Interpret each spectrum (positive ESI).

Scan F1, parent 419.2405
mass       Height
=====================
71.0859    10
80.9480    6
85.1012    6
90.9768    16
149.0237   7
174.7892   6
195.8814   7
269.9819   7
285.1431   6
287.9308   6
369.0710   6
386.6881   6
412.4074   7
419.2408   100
Ion formula C22H36NaO6+; adduct and structure open. This ion alone may not settle the call. Retention 4.4 min.

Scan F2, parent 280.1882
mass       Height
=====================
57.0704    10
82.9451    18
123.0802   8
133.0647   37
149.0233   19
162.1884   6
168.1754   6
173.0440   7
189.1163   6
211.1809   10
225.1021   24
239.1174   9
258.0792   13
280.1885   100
Ion formula C14H27NNaO3+; adduct and structure open. This ion alone may not settle the call. Retention 4.3 min.

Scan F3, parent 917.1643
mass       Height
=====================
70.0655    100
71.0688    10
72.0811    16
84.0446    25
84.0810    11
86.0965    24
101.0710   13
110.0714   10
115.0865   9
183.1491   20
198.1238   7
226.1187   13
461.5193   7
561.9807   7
Low-mass fragments fit 115.0865 C5H11N2O+, 110.0714 C5H8N3+, 101.0710 C4H9N2O+, 86.0965 C5H12N+, 84.0810 C5H10N+, 84.0446 C4H6NO+, 72.0811 C4H10N+, 70.0655 C4H8N+. Commonly read as 86.0965 (leucine or isoleucine immonium), 84.0446 (glutamate or glutamine fragment), 70.0655 (proline immonium), though other structures fit. Retention 4.4 min.

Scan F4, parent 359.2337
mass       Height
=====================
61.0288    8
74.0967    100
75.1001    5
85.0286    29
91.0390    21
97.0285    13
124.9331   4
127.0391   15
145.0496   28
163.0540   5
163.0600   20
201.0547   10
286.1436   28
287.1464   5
Candidate ion formulas, none certain: C21H31N2O3+, score 0.67. If right, neutral C21H30N2O3, [M+H]+. Assuming C21H31N2O3+: main product ions: 286.1436 C17H20NO3+, 201.0547 C12H9O3+, 163.0540 C13H7+, 127.0391 C6H7O3+, 97.0285 C5H5O2+, 91.0390 C3H7O3+, 85.0286 C4H5O2+, 74.0967 C4H12N+, 61.0288 C2H5O2+. Retention 4.5 min.

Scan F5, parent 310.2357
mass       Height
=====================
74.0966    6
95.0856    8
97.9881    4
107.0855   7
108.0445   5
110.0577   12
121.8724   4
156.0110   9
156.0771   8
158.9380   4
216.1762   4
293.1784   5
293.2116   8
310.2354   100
Best ion formula, uncertain: C16H33NNaO3+. A better scan would help confirm this. Retention 4.2 min.

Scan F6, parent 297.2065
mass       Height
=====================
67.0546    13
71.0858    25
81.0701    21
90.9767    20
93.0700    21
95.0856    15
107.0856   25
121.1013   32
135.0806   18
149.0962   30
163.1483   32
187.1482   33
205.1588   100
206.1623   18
Ion C17H29O4+, likely [M+H]+ of C17H28O4; structure open. Retention 4.2 min.
Assigned peaks: 205.1588 C14H21O+; 187.1482 C14H19+; 163.1483 C12H19+; 149.0962 C10H13O+; 135.0806 C9H11O+; 121.1013 C9H13+; 107.0856 C8H11+; 95.0856 C7H11+; 93.0700 C7H9+; 81.0701 C6H9+; 71.0858 C5H11+; 67.0546 C5H7+

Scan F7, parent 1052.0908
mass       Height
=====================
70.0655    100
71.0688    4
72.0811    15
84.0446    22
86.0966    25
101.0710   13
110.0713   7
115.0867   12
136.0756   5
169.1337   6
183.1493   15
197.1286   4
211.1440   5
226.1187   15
Low-mass fragments fit 169.1337 C9H17N2O+, 115.0867 C5H11N2O+, 110.0713 C5H8N3+, 101.0710 C4H9N2O+, 86.0966 C5H12N+, 84.0446 C4H6NO+, 72.0811 C4H10N+, 70.0655 C4H8N+. Commonly read as 86.0966 (leucine or isoleucine immonium), 84.0446 (glutamate or glutamine fragment), 70.0655 (proline immonium), though other structures fit. Retention 4.4 min.

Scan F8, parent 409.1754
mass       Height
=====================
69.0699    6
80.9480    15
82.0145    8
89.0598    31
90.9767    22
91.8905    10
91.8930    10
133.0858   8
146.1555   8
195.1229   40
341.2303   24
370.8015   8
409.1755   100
Low-mass fragments fit 133.0858 C6H13O3+, 89.0598 C4H9O2+, 69.0699 C5H9+. Commonly read as 133.0858 (polyethylene glycol unit), 89.0598 (polyethylene glycol unit), though other structures fit. Retention 4.5 min.

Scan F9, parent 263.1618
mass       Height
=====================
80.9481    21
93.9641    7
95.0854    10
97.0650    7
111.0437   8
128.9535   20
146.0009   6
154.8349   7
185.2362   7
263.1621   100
Ion formula C14H24NaO3+; adduct and structure open. This ion alone may not settle the call. Retention 4.6 min.

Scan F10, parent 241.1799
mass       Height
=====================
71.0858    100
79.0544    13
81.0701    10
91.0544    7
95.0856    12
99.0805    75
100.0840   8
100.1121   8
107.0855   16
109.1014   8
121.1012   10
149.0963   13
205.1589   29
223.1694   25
Tentatively the lipid FA 14:2;O (C14H24O3, [M+H]+). Retention 4.6 min.
Assigned peaks: 223.1694 C14H23O2+; 205.1589 C14H21O+; 121.1012 C9H13+; 109.1014 C8H13+; 107.0855 C8H11+; 99.0805 C6H11O+; 95.0856 C7H11+; 91.0544 C7H7+; 81.0701 C6H9+; 79.0544 C6H7+; 71.0858 C5H11+

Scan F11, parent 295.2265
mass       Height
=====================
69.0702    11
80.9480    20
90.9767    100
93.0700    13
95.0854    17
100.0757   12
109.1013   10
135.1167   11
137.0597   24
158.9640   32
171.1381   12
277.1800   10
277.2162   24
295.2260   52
Ion C18H31O3+, likely [M+H]+ of C18H30O3; structure open. Retention 4.3 min.

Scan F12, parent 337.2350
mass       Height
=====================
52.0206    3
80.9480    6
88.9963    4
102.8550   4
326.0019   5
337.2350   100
Ion formula C18H34NaO4+; adduct and structure open. A better scan would help confirm this. Retention 4.6 min.

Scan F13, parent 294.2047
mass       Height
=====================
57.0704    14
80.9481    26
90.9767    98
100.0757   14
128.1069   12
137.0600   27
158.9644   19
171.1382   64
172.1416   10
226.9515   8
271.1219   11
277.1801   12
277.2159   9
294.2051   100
Best ion formula, uncertain: C15H29NNaO3+. This ion alone may not settle the call. Retention 4.2 min.

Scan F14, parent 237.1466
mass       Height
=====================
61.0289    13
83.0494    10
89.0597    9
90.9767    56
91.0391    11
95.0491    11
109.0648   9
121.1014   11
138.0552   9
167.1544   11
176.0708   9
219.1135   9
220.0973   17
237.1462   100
Low-mass fragments fit 167.1544 C10H19N2+, 109.0648 C7H9O+, 95.0491 C6H7O+, 91.0391 C3H7O3+, 89.0597 C4H9O2+, 83.0494 C5H7O+, 61.0289 C2H5O2+. Commonly read as 89.0597 (polyethylene glycol unit), though other structures fit. Retention 4.2 min.

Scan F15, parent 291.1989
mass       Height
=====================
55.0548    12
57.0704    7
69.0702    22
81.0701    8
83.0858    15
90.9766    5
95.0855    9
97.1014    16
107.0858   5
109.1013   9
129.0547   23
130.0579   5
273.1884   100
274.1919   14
Ion C15H31O3S+, likely [M+H]+ of C15H30O3S; structure open. Retention 4.2 min.
Assigned peaks: 273.1884 C15H29O2S+; 129.0547 C6H9O3+; 109.1013 C8H13+; 107.0858 C8H11+; 97.1014 C7H13+; 95.0855 C7H11+; 83.0858 C6H11+; 81.0701 C6H9+; 69.0702 C5H9+; 57.0704 C4H9+; 55.0548 C4H7+

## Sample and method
Sample origin: Homo sapiens
Instrument: Q Exactive
Run details: material: human milk
Keywords: Human milk, Breastmilk
